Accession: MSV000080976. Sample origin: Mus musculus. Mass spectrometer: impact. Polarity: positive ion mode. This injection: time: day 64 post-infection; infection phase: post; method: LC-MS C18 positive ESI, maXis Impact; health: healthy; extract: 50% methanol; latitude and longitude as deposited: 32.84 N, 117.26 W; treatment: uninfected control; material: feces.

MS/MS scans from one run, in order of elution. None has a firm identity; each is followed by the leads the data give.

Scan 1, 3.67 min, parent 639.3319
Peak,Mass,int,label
1,116.075,21,
2,120.085,22,
3,236.116,100,C9H18NO6+
4,263.142,59,C14H19N2O3+
5,295.167,17,C15H23N2O4+
6,313.178,29,C15H25N2O5+
7,323.163,17,C16H23N2O5+
8,331.189,23,C15H27N2O6+
9,349.199,48,
10,377.194,34,C16H29N2O8+
Assignment: Best ion formula, uncertain: C30H47N4O11+. This scan alone may not settle the call.
Chance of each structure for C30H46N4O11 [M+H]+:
- CC(C)CC(NC(=O)C(NCC(=O)C(O)C(O)C(O)CO)C(C)O)C(=O)NC(Cc1ccccc1)C(=O)N1CCCC1C(=O)O (in silico) (0.10)
- something else (0.90)

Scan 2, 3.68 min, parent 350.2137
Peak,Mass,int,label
1,86.101,23,
2,110.075,14,
3,120.086,100,C5H14NS+
4,123.048,12,C4H11O2S+
5,130.092,10,
6,136.079,10,C5H14NOS+
7,137.064,21,C5H13O2S+
8,157.138,22,
9,161.065,12,C7H13O2S+
10,285.188,12,
Assignment: Best ion formula, uncertain: C20H32NO2S+. This scan alone may not settle the call.

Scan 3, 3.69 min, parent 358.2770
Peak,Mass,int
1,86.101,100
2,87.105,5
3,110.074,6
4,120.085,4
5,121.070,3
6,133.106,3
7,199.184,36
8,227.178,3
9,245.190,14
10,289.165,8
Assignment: Best ion formula, uncertain: C20H40NO2S+. This spectrum alone may not be enough to confirm it. Much of the strong signal is not assigned to this ion.

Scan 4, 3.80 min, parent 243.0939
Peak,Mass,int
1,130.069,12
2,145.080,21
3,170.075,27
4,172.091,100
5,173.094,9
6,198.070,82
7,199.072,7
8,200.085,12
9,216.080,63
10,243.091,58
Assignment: Ranked ion formulas (unconfirmed): C9H15N4O2S+ (83% of fragment height). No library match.

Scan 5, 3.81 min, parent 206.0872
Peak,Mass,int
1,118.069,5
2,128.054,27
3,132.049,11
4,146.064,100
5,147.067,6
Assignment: Ranked ion formulas (unconfirmed): C8H16NO3S+ (91% of fragment height). The first would be C8H15NO3S as [M+H]+. Assuming C8H16NO3S+: assigned ions: 146.064 C6H12NOS+, 132.049 C5H10NOS+, 128.054 C6H10NS+, 118.069 C5H12NS+. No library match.

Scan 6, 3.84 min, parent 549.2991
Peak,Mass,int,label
1,86.101,9,
2,100.080,15,
3,116.075,30,
4,120.085,22,
5,146.085,100,
6,259.168,71,
7,260.170,12,
8,263.142,46,C14H19N2O3+
9,287.163,34,
10,343.168,12,C19H23N2O4+
Assignment: Best ion formula, uncertain: C27H41N4O8+.

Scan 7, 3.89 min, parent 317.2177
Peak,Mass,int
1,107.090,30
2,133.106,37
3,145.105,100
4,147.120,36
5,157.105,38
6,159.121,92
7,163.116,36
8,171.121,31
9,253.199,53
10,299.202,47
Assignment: Ranked ion formulas (unconfirmed): C17H33O3S+ (81% of fragment height). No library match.

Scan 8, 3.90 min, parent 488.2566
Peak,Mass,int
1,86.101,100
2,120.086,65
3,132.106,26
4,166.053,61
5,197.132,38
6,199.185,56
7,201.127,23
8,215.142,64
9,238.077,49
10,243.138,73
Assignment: No formula scored well. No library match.

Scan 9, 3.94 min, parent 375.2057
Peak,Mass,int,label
1,109.105,4,
2,120.086,6,
3,131.091,4,
4,133.106,4,
5,135.121,3,
6,210.134,4,
7,273.168,3,
8,303.181,100,C16H23N4O2+ (C3H4O2 lost)
9,304.185,14,
10,375.201,89,C19H27N4O4+ precursor
Assignment: Ion C19H27N4O4+, likely [M+H]+ of C19H26N4O4; structure open. This scan alone may not settle the call.
Chance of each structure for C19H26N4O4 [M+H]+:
- CCC(C)C(NC(=O)C(Cc1c[nH]c2ccccc12)NC(=O)CN)C(=O)O (0.11)
- CC(C)CC(NC(=O)C(Cc1c[nH]c2ccccc12)NC(=O)CN)C(=O)O (0.10)
- something else (0.79)

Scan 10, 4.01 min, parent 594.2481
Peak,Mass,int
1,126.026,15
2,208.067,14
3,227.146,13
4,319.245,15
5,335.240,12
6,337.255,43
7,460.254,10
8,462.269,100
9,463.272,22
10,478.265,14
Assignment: Ion C26H44NO10S2+, likely [M+H]+ of C26H43NO10S2; structure open. Class: Steroids and steroid derivatives. This scan alone may not settle the call.

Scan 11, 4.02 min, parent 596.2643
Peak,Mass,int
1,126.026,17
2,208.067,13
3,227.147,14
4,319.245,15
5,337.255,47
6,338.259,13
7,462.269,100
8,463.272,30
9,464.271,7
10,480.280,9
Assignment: [M+H]+ of C26H45NO10S2; a weak lead is 3-Sulfocholyltaurine, CC(CCC(=O)NCCS(=O)(=O)O)C1CCC2C3C(O)CC4CC(OS(=O)(=O)O)CCC4(C)C3CC(O)C12C or something close to it. Class: Steroids and steroid derivatives.
Chance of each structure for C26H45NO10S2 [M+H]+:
- 3-Sulfocholyltaurine, CC(CCC(=O)NCCS(=O)(=O)O)C1CCC2C3C(O)CC4CC(OS(=O)(=O)O)CCC4(C)C3CC(O)C12C (0.40)
- CC(CCC(=O)NCCS(=O)(=O)O)C1CCC2C3C(OS(=O)(=O)O)CC4CC(O)CCC4(C)C3CC(O)C12C (0.13)
- CC(CCC(=O)NCCS(=O)(=O)O)C1CCC2C3C(OS(=O)(=O)O)C(O)C4CC(O)CCC4(C)C3CCC12C (0.06)
- something else (0.41)

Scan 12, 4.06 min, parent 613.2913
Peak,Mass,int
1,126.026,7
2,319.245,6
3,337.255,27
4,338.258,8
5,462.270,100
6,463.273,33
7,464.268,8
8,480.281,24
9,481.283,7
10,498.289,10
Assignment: [M+NH4]+ of C26H45NO10S2; a weak lead is 3-Sulfocholyltaurine, CC(CCC(=O)NCCS(=O)(=O)O)C1CCC2C3C(O)CC4CC(OS(=O)(=O)O)CCC4(C)C3CC(O)C12C or something close to it. Class: Steroids and steroid derivatives. This scan alone may not settle the call.
Chance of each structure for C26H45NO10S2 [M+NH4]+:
- 3-Sulfocholyltaurine, CC(CCC(=O)NCCS(=O)(=O)O)C1CCC2C3C(O)CC4CC(OS(=O)(=O)O)CCC4(C)C3CC(O)C12C (0.25)
- CC(CCC(=O)NCCS(=O)(=O)O)C1CCC2C3C(OS(=O)(=O)O)CC4CC(O)CCC4(C)C3CC(O)C12C (0.12)
- CC(CCC(=O)NCCS(=O)(=O)O)C1CCC2C3C(O)CC4CC(O)CCC4(C)C3CC(OS(=O)(=O)O)C12C (in silico) (0.03)
- something else (0.60)

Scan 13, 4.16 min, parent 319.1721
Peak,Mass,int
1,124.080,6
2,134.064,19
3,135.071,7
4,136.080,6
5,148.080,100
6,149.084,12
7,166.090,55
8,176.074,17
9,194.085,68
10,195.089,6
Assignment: Ranked ion formulas (unconfirmed): C14H27N2O4S+ (85% of fragment height). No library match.

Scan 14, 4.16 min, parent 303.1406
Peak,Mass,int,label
1,124.078,15,
2,146.064,54,C6H12NOS+
3,148.080,43,C6H14NOS+
4,180.105,62,C7H18NO2S+
5,212.109,19,
6,228.090,16,
7,229.137,54,C11H21N2OS+ (C2H2O3 lost)
8,243.118,20,C11H19N2O2S+ (C2H4O2 lost)
9,257.132,100,C12H21N2O2S+ (CH2O2 lost)
10,285.125,21,
Assignment: Best ion formula, uncertain: C13H23N2O4S+. This scan alone may not settle the call.

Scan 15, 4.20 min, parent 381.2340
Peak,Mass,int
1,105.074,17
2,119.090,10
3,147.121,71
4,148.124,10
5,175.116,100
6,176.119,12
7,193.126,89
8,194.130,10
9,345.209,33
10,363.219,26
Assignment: Ranked ion formulas (unconfirmed): C18H37O6S+ (85% of fragment height). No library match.

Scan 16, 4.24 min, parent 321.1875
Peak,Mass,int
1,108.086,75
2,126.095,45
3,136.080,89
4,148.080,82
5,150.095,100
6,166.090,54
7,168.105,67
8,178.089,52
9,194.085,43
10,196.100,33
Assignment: Ranked ion formulas (unconfirmed): C14H29N2O4S+ (71% of fragment height). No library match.

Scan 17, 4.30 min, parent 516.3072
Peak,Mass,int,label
1,126.026,100,
2,147.120,17,C8H19S+
3,159.121,21,C9H19S+
4,161.137,21,C9H21S+
5,319.246,16,
6,337.255,45,
7,338.257,19,
8,355.267,32,
9,462.268,45,C26H40NO4S+ (3 H2O lost)
10,480.280,27,C26H42NO5S+ (2 H2O lost)
Assignment: Ion formula C26H46NO7S+; adduct and structure open. Class: Steroids and steroid derivatives.

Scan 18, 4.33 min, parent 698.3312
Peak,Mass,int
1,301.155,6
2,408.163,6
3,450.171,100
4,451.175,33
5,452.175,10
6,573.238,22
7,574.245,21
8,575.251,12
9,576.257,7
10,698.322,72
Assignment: Ion C35H48N5O8S+, likely [M+H]+ of C35H47N5O8S; structure open.
Chance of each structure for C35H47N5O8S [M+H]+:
- C=CC1=C(C)C(Cc2[nH]c(Cc3[nH]c(CC4NC(=O)C(CC)=C4C)c(C)c3CCC(=O)O)c(CCC(=O)NCCS(=O)(=O)O)c2C)NC1=O (in silico) (0.15)
- something else (0.85)

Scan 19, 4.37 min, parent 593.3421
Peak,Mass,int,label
1,343.167,100,C19H23N2O4+
2,344.174,92,
3,345.177,20,
4,466.235,6,C26H32N3O5+
5,467.241,5,
6,468.250,23,C26H34N3O5+
7,469.256,19,
8,470.261,5,
9,591.318,14,
10,593.334,39,C33H45N4O6+ precursor
Assignment: Ion C33H45N4O6+, likely [M+H]+ of C33H44N4O6; structure open. Class: Tetrapyrroles and derivatives.
Chance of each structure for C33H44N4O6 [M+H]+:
- CCC1=C(C)C(=O)NC1CC1=NC(=Cc2[nH]c(CC3NC(=O)C(CC)C3C)c(C)c2CCC(=O)O)C(CCC(=O)O)=C1C (in silico) (0.12)
- CCC=C(C)C(Cc1[nH]c(C=C2N=C(CC3NC(=O)C(C)=C3CC)C(C)=C2CCC(=O)O)c(CCC(=O)O)c1C)NC=O (0.04)
- something else (0.84)

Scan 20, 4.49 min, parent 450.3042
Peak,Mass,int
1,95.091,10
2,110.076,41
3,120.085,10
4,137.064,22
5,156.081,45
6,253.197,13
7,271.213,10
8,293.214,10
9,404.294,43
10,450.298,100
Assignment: No formula scored well. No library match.

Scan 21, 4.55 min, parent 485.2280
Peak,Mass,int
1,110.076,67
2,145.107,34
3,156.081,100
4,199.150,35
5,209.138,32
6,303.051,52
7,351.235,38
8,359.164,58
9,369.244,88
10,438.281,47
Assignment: Best ion formula, uncertain: C24H38O8P+. This scan alone may not settle the call. Much of the strong signal is not assigned to this ion.

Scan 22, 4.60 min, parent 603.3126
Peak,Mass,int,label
1,180.105,29,
2,200.095,20,
3,227.106,17,
4,228.089,12,C10H14NO5+
5,257.169,17,
6,263.142,28,C14H19N2O3+
7,303.173,21,C17H23N2O3+
8,313.179,100,
9,314.182,19,
10,341.174,28,
Assignment: Best ion formula, uncertain: C30H43N4O9+.

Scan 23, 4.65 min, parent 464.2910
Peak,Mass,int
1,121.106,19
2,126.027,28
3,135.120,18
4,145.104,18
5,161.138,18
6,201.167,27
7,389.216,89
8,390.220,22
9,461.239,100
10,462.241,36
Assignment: No formula scored well. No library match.

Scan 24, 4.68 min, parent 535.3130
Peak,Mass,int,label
1,126.027,23,
2,128.076,12,
3,145.106,6,C8H17S+
4,249.188,16,
5,337.256,8,
6,410.295,42,
7,411.300,10,
8,462.271,24,
9,463.288,20,C22H43N2O6S+ (C3H4O2 lost)
10,535.309,100,C25H47N2O8S+ precursor
Assignment: Best ion formula, uncertain: C25H47N2O8S+.
Chance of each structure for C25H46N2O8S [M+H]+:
- C[N+](C)(C)CC(CC(=O)[O-])OC(=O)CCCCCCCC=CCCCCCC(=O)NCCS(=O)(=O)O (in silico) (0.18)
- something else (0.82)

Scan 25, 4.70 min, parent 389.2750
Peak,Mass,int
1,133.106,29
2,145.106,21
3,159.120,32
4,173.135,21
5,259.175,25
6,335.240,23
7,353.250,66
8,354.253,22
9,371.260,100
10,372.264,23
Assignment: Ranked ion formulas (unconfirmed): C21H41O4S+ (77% of fragment height). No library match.

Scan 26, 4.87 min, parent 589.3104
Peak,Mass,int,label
1,299.142,16,C17H19N2O3+
2,348.209,16,C22H26N3O+
3,392.200,11,
4,406.214,15,C24H28N3O3+
5,421.238,18,
6,464.220,100,C26H30N3O5+
7,465.226,83,C28H33O6+
8,466.234,76,C26H32N3O5+
9,467.238,16,
10,589.304,34,C33H41N4O6+ precursor
Assignment: Ion C33H41N4O6+, likely [M+H]+ of C33H40N4O6; structure open. Class: Tetrapyrroles and derivatives.
Chance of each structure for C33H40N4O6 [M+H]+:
- CC=C1C(=CC2=NC(=Cc3[nH]c(CC4NC(=O)C(CC)=C4C)c(C)c3CCC(=O)O)C(CCC(=O)O)=C2C)NC(=O)C1C (in silico) (0.13)
- something else (0.87)

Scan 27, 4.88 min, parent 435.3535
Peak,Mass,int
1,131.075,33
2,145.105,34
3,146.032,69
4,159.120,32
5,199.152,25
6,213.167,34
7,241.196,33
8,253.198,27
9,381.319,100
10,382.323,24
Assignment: Ion formula C27H47O4+; adduct and structure open. This scan alone may not settle the call. Much of the strong signal is not assigned to this ion.

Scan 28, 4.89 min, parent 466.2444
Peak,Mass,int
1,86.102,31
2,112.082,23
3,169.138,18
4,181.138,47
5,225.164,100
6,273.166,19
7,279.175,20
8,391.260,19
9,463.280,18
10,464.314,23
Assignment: No formula scored well. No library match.

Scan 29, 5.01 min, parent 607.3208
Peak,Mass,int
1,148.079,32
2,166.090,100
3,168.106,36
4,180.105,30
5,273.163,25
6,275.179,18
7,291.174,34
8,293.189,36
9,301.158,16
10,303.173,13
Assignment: Best ion formula, uncertain: C33H43N4O7+.

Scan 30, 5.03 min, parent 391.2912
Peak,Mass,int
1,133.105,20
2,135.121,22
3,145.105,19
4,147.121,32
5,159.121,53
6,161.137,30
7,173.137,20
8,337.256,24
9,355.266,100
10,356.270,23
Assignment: Ranked ion formulas (unconfirmed): C21H43O4S+ (78% of fragment height). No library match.
